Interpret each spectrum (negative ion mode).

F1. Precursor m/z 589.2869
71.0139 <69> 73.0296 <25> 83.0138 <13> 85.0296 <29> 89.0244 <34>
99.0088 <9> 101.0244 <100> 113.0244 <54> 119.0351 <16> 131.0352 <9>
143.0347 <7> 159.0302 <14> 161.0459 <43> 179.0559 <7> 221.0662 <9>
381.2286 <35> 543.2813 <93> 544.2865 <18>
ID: Best ion formula, uncertain: C28H45O13-. Confidence 0.82.
Peak formulas, by exact mass: m/z 71.0139 C3H3O2-; m/z 73.0296 C3H5O2-; m/z 83.0138 C4H3O2-; m/z 85.0296 C4H5O2-; m/z 89.0244 C3H5O3-; m/z 99.0088 C4H3O3-; m/z 101.0244 C4H5O3-; m/z 113.0244 C5H5O3-; m/z 119.0351 C4H7O4-; m/z 381.2286 C21H33O6-; m/z 543.2813 C27H43O11-

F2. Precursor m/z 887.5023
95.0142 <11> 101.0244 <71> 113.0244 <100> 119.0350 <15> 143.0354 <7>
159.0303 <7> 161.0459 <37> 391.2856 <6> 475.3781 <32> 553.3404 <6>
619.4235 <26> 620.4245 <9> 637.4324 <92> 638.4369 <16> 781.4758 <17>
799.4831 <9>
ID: Ion C45H75O17-, likely [M+HCOO]- of C44H74O15; structure open. Confidence 0.75.
Peak formulas, by exact mass: m/z 95.0142 C5H3O2-; m/z 101.0244 C4H5O3-; m/z 113.0244 C5H5O3-; m/z 119.0350 C4H7O4-; m/z 391.2856 C24H39O4-; m/z 475.3781 C30H51O4-; m/z 553.3404 C30H49O9-; m/z 619.4235 C36H59O8-; m/z 637.4324 C36H61O9-; m/z 781.4758 C42H69O13-; m/z 799.4831 C42H71O14-

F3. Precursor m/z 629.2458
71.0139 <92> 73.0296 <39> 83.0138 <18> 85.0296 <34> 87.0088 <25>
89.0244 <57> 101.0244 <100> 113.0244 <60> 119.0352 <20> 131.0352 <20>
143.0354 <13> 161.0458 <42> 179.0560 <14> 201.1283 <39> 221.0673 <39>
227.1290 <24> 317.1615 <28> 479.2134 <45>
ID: Best ion formula, uncertain: C29H41O15-. Confidence 0.60.
Peak formulas, by exact mass: m/z 71.0139 C3H3O2-; m/z 73.0296 C3H5O2-; m/z 83.0138 C4H3O2-; m/z 85.0296 C4H5O2-; m/z 87.0088 C3H3O3-; m/z 89.0244 C3H5O3-; m/z 101.0244 C4H5O3-; m/z 113.0244 C5H5O3-; m/z 119.0352 C4H7O4-; m/z 201.1283 C14H17O-; m/z 227.1290 C12H19O4-; m/z 317.1615 C15H25O7-; m/z 479.2134 C21H35O12-
